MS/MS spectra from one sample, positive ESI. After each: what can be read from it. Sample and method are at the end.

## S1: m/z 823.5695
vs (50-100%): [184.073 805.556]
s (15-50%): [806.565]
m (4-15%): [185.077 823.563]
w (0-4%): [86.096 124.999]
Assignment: Best ion formula, uncertain: C46H81NO9P+. What was isolated is the M+1 isotope of that ion.

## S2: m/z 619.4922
vs (50-100%): [619.491 [C36H68NaO6+ (precursor)]]
s (15-50%): [339.250 [C18H36NaO4+]]
w (0-4%): [340.253 46.066 337.234]
Assignment: Best ion formula, uncertain: C36H68NaO6+.

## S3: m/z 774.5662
vs (50-100%): [184.074 [C5H15NO4P+] 774.564 [C42H81NO9P+ (precursor)]]
s (15-50%): [756.553 [C42H79NO8P+ loss of H2O]]
m (4-15%): [757.555]
w (0-4%): [185.077 86.097 125.000]
Assignment: Likely formula C42H80NO9P ([M+H]+, ion C42H81NO9P+).

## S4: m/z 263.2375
vs (50-100%): [95.085 [C7H11+] 81.070 [C6H9+] 67.054 [C5H7+] 57.070 [C4H9+] 109.101 [C8H13+]]
s (15-50%): [133.101 [C10H13+] 93.070 [C7H9+] 71.085 [C5H11+] 121.101 [C9H13+] 107.085 [C8H11+] 147.117 [C11H15+] 69.069 [C5H9+] 91.054 [C7H7+] 43.055 [C3H7+]]
Assignment: Composition C18H31O+; not identified further. Likely class: Fatty Acyls.

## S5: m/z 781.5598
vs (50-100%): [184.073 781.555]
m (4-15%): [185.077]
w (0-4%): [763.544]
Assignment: Likely the lipid PC 36:5 (C44H78NO8P, [M+H]+). What was isolated is the M+1 isotope of that ion.

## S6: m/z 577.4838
vs (50-100%): [559.472 [C36H63O4+ loss of H2O]]
s (15-50%): [577.483 [C36H65O5+ (precursor)] 541.461 [C36H61O3+ loss of 2 H2O] 279.232 [C18H31O2+]]
m (4-15%): [123.117 [C9H15+] 95.086 [C7H11+] 560.475 83.085 [C6H11+] 523.452 [C36H59O2+ loss of 3 H2O] 81.070 [C6H9+] 405.374 [C27H49O2+] 293.248 97.100 [C7H13+] 265.215 [C17H29O2+]]
Assignment: Best ion formula, uncertain: C36H65O5+. This scan alone may not settle the call.

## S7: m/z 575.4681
vs (50-100%): [557.455 [C36H61O4+ loss of H2O] 575.465 [C36H63O5+ (precursor)]]
s (15-50%): [539.444 [C36H59O3+ loss of 2 H2O] 389.340 [C26H45O2+] 279.231 [C18H31O2+] 475.378 [C30H51O4+] 81.070 [C6H9+] 265.214]
m (4-15%): [461.360 [C29H49O4+] 171.102 [C9H15O3+] 403.357 [C27H47O2+] 521.432 558.458 97.101 [C7H13+]]
Assignment: Best ion formula, uncertain: C36H63O5+.

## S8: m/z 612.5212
vs (50-100%): [577.481 [C36H65O5+ loss of H2O + NH3] 559.472 [C36H63O4+ loss of 2 H2O + NH3] 391.357 [C26H47O2+] 279.232 [C18H31O2+]]
s (15-50%): [211.133 [C12H19O3+] 435.346 185.117 [C10H17O3+] 405.372 [C27H49O2+] 171.102 [C9H15O3+] 578.485 297.242 [C18H33O3+]]
m (4-15%): [375.363 [C26H47O+] 83.086 [C6H11+] 277.216 [C18H29O2+]]
Assignment: Likely formula C36H66O6 ([M+NH4]+, ion C36H70NO6+).

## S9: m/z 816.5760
vs (50-100%): [184.073 [C5H15NO4P+] 816.573 [C44H83NO10P+ (precursor)]]
m (4-15%): [798.560 [C44H81NO9P+ loss of H2O] 716.485 [C38H71NO9P+] 676.454 [C35H67NO9P+]]
w (0-4%): [89.059 799.606 185.076 86.097 177.112 133.085 186.077 104.106 780.548]
Assignment: Best ion formula, uncertain: C44H83NO10P+. Likely class: Glycerophospholipids.
Candidates for C44H82NO10P [M+H]+, with the chance of each: CCCCCCCCCCCCCCC=COC(COC(=O)CCCCCCC1C(=O)CC(O)C1C=CC(O)CCCCC)COP(=O)([O-])OCC[N+](C)(C)C: 8%; CCCCCCCCCCCCCCC=COCC(COP(=O)([O-])OCC[N+](C)(C)C)OC(=O)CCCCCCC1C(O)CC(=O)C1C=CC(O)CCCCC: 5%; not listed: 87%

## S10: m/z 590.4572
vs (50-100%): [590.454 [C32H65NO6P+ (precursor)] 104.107 [C5H14NO+]]
m (4-15%): [184.073 [C5H15NO4P+]]
w (0-4%): [86.096 105.110 60.081 124.999]
Assignment: A weak lead: LPC O-24:2, C32H64NO6P, [M+H]+.

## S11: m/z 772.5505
vs (50-100%): [772.549 [C42H79NO9P+ (precursor)] 184.074 [C5H15NO4P+]]
w (0-4%): [86.096 104.107 185.077]
Assignment: Likely the lipid PC 34:3;O (C42H78NO9P, [M+H]+).

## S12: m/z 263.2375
vs (50-100%): [81.070 [C6H9+] 95.085 [C7H11+]]
s (15-50%): [67.055 [C5H7+] 109.101 [C8H13+] 57.070 [C4H9+] 133.101 [C10H13+] 161.132 [C12H17+] 107.085 [C8H11+] 93.070 [C7H9+] 147.116 [C11H15+] 119.084 105.070 [C8H9+] 43.055 [C3H7+] 69.070 [C5H9+]]
Assignment: Composition C18H31O+; not identified further. Likely class: Fatty Acyls.

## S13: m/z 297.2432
vs (50-100%): [67.054 [C5H7+] 81.070 [C6H9+] 69.070 [C5H9+] 95.086 [C7H11+] 97.101 [C7H13+] 55.055 [C4H7+]]
s (15-50%): [109.101 [C8H13+] 83.086 [C6H11+] 107.085 [C8H11+] 125.095 [C8H13O+] 135.117 [C10H15+] 93.070 [C7H9+] 121.101 [C9H13+] 79.054 [C6H7+]]
Assignment: A weak lead: FA 18:1;O2, C18H34O4, [M+H-H2O]+.

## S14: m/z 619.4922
vs (50-100%): [619.489 [C36H68NaO6+ (precursor)]]
m (4-15%): [339.250 [C18H36NaO4+]]
w (0-4%): [46.065 337.233 [C18H34NaO4+] 340.252 338.239]
Assignment: Best ion formula, uncertain: C36H68NaO6+.

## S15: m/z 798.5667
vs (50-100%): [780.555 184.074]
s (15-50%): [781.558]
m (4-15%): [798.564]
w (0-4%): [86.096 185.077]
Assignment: [M+H]+ of PC 36:4;O, C44H80NO9P.

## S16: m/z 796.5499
vs (50-100%): [184.073 [C5H15NO4P+] 778.538 [C44H77NO8P+ loss of H2O]]
m (4-15%): [779.541 796.547 [C44H79NO9P+ (precursor)]]
w (0-4%): [86.096 185.077]
Assignment: Likely the lipid PC 36:5;O (C44H78NO9P, [M+H]+).

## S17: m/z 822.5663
vs (50-100%): [804.555 [C46H79NO8P+ loss of H2O] 184.074 [C5H15NO4P+]]
m (4-15%): [805.558 822.563 [C46H81NO9P+ (precursor)]]
w (0-4%): [86.096 185.077]
Assignment: Likely the lipid PC 38:6;O (C46H80NO9P, [M+H]+).

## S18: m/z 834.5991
vs (50-100%): [492.477 [C32H62NO2+]]
s (15-50%): [816.581 [C44H82NO12+ loss of H2O] 236.237 [C16H30N+]]
m (4-15%): [184.073 [C9H12O4+•] 493.478 474.465 [C32H60NO+] 817.585 510.486 [C32H64NO3+] 264.268 [C18H34N+]]
w (0-4%): [654.530 462.465 254.247 224.236]
Assignment: A weak lead: Hex2Cer 32:1;O2, C44H83NO13, [M+H]+.

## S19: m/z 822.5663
vs (50-100%): [804.553 [C46H79NO8P+ loss of H2O] 184.073 [C5H15NO4P+]]
s (15-50%): [805.554]
m (4-15%): [822.555 [C46H81NO9P+ (precursor)]]
w (0-4%): [185.076 86.097 763.477]
Assignment: Likely the lipid PC 38:6;O (C46H80NO9P, [M+H]+).

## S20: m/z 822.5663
vs (50-100%): [184.073 [C5H15NO4P+] 804.552 [C46H79NO8P+ loss of H2O]]
m (4-15%): [805.554 822.562 [C46H81NO9P+ (precursor)]]
w (0-4%): [86.096 185.077]
Assignment: Likely the lipid PC 38:6;O (C46H80NO9P, [M+H]+).

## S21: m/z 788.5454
vs (50-100%): [788.544 [C42H79NO10P+ (precursor)] 184.073 [C5H15NO4P+]]
w (0-4%): [86.096 770.531 104.107 185.077 124.998]
Assignment: Likely the lipid PS 36:2 (C42H78NO10P, [M+H]+).

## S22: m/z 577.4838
vs (50-100%): [559.470 [C36H63O4+ loss of H2O]]
s (15-50%): [577.478 [C36H65O5+ (precursor)] 541.460 [C36H61O3+ loss of 2 H2O] 391.355 [C26H47O2+] 279.231 [C18H31O2+] 523.450 [C36H59O2+ loss of 3 H2O] 463.376 [C29H51O4+]]
m (4-15%): [560.474 83.086 [C6H11+] 97.101 [C7H13+] 81.070 [C6H9+] 95.085 [C7H11+] 109.101 [C8H13+] 111.117 [C8H15+]]
Assignment: Best ion formula, uncertain: C36H65O5+. The call may need more than this one scan.

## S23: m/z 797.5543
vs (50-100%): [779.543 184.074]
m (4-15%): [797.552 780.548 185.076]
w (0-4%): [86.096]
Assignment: Likely the lipid PC 36:5;O (C44H78NO9P, [M+H]+). What was isolated is the M+1 isotope of that ion.

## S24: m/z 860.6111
vs (50-100%): [518.493 [C34H64NO2+]]
s (15-50%): [842.598 [C46H84NO12+ loss of H2O] 262.252 [C18H32N+]]
m (4-15%): [519.496 500.482 [C34H62NO+] 843.602 536.503 [C34H66NO3+]]
w (0-4%): [680.546 280.263 184.073 250.252 263.256 501.487 488.481]
Assignment: A weak lead: Hex2Cer 34:2;O2, C46H85NO13, [M+H]+.

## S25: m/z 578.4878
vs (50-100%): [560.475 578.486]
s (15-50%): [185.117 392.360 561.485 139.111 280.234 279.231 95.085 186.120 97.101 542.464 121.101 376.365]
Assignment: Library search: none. No confident formula. Mass differences fit H2O to 560.475, 2 H2O to 542.464. Fragments with one fitting formula: 121.101 C9H13+, 97.101 C7H13+, 95.085 C7H11+.

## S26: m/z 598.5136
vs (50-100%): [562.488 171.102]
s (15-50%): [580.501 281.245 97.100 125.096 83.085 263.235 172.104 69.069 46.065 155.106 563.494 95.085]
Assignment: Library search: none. No confident formula. Mass differences fit H2O to 580.501. Fragments with one fitting formula: 171.102 C9H15O3+, 125.096 C8H13O+, 83.085 C6H11+, 69.069 C5H9+, 46.065 C2H8N+.

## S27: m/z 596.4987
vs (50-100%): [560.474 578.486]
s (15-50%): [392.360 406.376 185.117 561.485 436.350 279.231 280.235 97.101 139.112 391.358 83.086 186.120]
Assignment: Best ion formula, uncertain: C36H67O6+. What was isolated is the M+1 isotope of that ion.

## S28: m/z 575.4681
vs (50-100%): [575.466 [C36H63O5+ (precursor)] 557.455 [C36H61O4+ loss of H2O]]
s (15-50%): [389.341 [C26H45O2+] 539.444 [C36H59O3+ loss of 2 H2O] 461.361 [C29H49O4+]]
m (4-15%): [279.232 [C18H31O2+] 95.085 [C7H11+] 558.458 81.070 [C6H9+] 123.117 [C9H15+] 521.432 109.102 [C8H13+] 83.085 [C6H11+] 171.101 [C9H15O3+]]
Assignment: Best ion formula, uncertain: C36H63O5+.

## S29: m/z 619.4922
vs (50-100%): [619.491 [C36H68NaO6+ (precursor)]]
s (15-50%): [339.250 [C18H36NaO4+]]
w (0-4%): [337.234 [C18H34NaO4+] 340.254]
Assignment: Best ion formula, uncertain: C36H68NaO6+.

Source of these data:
Organism or sample type: Homo sapiens
Mass spectrometer: 6545 Q-TOF LC/MS
Dose: 40 uL injection
Title: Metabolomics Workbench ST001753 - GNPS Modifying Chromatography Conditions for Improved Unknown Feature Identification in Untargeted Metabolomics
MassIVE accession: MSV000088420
